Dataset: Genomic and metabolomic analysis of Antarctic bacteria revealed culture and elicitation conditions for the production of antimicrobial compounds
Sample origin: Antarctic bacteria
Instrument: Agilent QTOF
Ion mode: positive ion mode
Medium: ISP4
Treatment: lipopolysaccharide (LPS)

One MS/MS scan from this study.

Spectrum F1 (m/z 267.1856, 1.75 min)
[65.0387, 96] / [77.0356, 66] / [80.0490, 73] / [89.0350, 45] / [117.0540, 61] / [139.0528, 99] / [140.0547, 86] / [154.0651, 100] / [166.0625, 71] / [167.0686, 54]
Ion formula probably C18H23N2+. This scan alone may not settle the call. Some main peaks are unassigned, so the spectrum may be mixed.
